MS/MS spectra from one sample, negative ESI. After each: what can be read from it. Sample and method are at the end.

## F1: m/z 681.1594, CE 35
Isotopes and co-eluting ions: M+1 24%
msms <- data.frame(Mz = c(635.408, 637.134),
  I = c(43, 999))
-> Tentative composition C30H31O18-. The selected precursor is its M+2 isotope peak. Eluted at 2961 s.

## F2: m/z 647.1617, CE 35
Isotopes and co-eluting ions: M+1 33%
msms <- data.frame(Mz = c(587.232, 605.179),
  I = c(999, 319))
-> The ion is C30H31O16-. This scan alone may not settle the call. Much of the strong signal is not assigned to this ion. Eluted at 2994 s.

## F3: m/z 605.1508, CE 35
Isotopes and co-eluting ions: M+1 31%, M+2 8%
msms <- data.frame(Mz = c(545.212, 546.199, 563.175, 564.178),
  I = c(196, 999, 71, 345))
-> Tentative composition C28H29O15-. This scan alone may not settle the call. Much of the strong signal is not assigned to this ion. Eluted at 2859 s.

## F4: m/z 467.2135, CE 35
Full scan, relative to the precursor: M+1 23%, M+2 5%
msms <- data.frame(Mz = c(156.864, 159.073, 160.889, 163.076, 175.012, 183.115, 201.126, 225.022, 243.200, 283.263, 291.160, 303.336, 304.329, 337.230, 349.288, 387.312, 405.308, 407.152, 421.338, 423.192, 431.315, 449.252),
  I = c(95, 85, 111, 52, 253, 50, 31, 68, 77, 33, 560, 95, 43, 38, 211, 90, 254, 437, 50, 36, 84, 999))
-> Tentative composition C20H35O12-. This scan alone may not settle the call. Much of the strong signal is not assigned to this ion. Eluted at 2888 s.

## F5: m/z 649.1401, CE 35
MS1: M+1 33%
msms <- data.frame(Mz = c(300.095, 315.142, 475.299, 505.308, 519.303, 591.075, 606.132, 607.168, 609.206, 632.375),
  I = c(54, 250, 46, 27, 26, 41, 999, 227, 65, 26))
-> Tentative composition C29H29O17-. This ion alone may not settle the call. Much of the strong signal is not assigned to this ion. Eluted at 2863 s.

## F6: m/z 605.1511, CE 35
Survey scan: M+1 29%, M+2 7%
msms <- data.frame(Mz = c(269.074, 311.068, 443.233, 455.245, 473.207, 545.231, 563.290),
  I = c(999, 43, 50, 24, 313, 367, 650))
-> Tentative composition C28H29O15-. This scan alone may not settle the call. Much of the strong signal is not assigned to this ion. Eluted at 2991 s.

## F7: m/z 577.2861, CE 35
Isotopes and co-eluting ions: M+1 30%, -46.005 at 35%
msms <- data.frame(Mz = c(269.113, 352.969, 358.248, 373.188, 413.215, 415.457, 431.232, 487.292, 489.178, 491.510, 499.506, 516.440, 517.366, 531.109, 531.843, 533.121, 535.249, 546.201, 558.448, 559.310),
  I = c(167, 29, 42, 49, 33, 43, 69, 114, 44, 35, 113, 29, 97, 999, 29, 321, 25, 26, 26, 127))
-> Tentative composition C27H45O13-. Much of the strong signal is not assigned to this ion. Eluted at 2873 s.

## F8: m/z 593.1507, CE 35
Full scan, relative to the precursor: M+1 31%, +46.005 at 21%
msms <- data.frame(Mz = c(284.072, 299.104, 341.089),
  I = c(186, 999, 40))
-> Tentative composition C27H29O15-. This scan alone may not settle the call. Much of the strong signal is not assigned to this ion. Eluted at 2867 s.

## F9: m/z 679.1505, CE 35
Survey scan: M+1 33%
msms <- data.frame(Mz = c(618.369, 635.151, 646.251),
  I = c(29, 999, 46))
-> Tentative composition C30H31O18-. This scan alone may not settle the call. Eluted at 2971 s.

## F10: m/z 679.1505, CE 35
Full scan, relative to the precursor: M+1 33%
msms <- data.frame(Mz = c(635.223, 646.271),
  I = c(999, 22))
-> Tentative composition C30H31O18-. This scan alone may not settle the call. Much of the strong signal is not assigned to this ion. Eluted at 2968 s.

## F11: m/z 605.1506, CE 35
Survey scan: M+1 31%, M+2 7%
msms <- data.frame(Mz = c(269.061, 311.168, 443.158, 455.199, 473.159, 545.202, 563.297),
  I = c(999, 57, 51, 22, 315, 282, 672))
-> Tentative composition C28H29O15-. Much of the strong signal is not assigned to this ion. Eluted at 2934 s.

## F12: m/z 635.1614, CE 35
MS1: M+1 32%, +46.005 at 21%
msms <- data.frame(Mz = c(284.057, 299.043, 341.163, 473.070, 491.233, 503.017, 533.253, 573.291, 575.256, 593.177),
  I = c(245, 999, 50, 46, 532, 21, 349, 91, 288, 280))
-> Tentative composition C29H31O16-. This scan alone may not settle the call. Much of the strong signal is not assigned to this ion. Eluted at 3010 s.

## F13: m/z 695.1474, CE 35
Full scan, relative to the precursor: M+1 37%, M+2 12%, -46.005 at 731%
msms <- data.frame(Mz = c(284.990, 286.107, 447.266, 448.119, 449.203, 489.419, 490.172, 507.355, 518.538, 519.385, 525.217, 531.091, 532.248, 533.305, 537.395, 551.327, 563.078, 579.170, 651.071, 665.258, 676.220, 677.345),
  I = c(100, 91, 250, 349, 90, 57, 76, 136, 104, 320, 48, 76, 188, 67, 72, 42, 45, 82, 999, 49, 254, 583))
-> Tentative composition C30H31O19-. This scan alone may not settle the call. Much of the strong signal is not assigned to this ion. Eluted at 2874 s.

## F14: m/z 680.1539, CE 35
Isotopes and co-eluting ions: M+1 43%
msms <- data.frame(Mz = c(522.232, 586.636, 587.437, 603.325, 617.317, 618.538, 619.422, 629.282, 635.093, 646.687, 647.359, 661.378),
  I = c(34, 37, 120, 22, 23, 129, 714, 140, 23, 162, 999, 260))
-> Tentative composition C30H31O18-. The selected precursor is its M+1 isotope peak. Eluted at 2981 s.

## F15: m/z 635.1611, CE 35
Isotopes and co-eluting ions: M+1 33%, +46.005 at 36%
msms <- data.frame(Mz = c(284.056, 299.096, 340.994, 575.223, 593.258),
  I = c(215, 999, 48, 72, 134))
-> The ion is C29H31O16-. This scan alone may not settle the call. Eluted at 2968 s.

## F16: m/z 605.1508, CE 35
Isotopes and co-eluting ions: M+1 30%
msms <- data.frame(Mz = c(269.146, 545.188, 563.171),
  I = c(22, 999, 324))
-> Tentative composition C28H29O15-. This scan alone may not settle the call. Much of the strong signal is not assigned to this ion. Eluted at 2856 s.

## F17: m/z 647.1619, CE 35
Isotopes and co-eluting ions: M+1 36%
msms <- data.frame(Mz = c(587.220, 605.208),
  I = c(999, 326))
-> The ion is C30H31O16-. This scan alone may not settle the call. Much of the strong signal is not assigned to this ion. Eluted at 2990 s.

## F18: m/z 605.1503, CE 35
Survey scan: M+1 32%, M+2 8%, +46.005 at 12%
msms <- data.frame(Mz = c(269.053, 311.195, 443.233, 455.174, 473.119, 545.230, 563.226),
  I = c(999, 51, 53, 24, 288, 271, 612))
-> The ion is C28H29O15-. This scan alone may not settle the call. Much of the strong signal is not assigned to this ion. Eluted at 2911 s.

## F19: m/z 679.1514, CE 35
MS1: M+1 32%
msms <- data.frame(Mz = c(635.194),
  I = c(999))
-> Tentative composition C30H31O18-. Much of the strong signal is not assigned to this ion. Eluted at 2938 s.

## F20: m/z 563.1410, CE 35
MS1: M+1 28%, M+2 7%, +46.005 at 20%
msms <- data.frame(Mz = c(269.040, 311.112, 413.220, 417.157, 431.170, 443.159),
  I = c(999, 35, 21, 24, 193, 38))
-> C26H27O14-; most likely C26H28O14 as [M-H]-. No structure assigned. This scan alone may not settle the call. Eluted at 2887 s.
Chance of each structure for C26H28O14 [M-H]-: 0.23 Apiin, O=c1cc(-c2ccc(O)cc2)oc2cc(OC3OC(CO)C(O)C(O)C3OC3OCC(O)(CO)C3O)cc(O)c12; 0.05 O=c1cc(-c2ccc(O)cc2)oc2cc(OC3OC(CO)C(OC4OCC(O)(CO)C4O)C(O)C3O)cc(O)c12; 0.04 O=c1cc(-c2ccc(OC3OC(CO)C(OC4OC(CO)C(O)C4O)C(O)C3O)cc2)oc2cc(O)cc(O)c12; 0.04 O=c1cc(OC2OC(CO)C(O)C(O)C2OC2OCC(O)(CO)C2O)cc2oc(-c3ccc(O)cc3)cc(O)c1-2; 0.03 O=c1cc(-c2ccc(O)cc2)oc2cc(OC3OC(CO)C(O)C(O)C3OC3OCC(O)C(O)C3O)cc(O)c12; 0.61 not listed
Annotated peaks: 431.170 C23H27O8-

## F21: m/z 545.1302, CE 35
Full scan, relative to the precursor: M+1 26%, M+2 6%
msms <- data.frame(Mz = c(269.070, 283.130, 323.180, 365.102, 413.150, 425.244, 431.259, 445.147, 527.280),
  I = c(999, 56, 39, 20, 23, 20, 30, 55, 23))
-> Tentative composition C26H25O13-. This ion alone may not settle the call. Much of the strong signal is not assigned to this ion. Eluted at 2863 s.

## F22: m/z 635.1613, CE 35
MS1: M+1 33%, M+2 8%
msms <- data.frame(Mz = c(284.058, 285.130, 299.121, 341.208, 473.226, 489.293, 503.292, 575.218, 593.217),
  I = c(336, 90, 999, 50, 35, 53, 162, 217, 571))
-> Tentative composition C29H31O16-. This scan alone may not settle the call. Much of the strong signal is not assigned to this ion. Eluted at 2945 s.

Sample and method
Listed for the study as a whole: Petroselinum crispum, blank sample
Acquired on: LTQ-FT (Thermo Fisher Scientific)
Sample metadata: cultivar: Paramount; tissue: shoot; organism: Petroselinum crispum; treatment: greenhouse grown, 34S labeled
Project: LC-MS analysis of parsley
Accession: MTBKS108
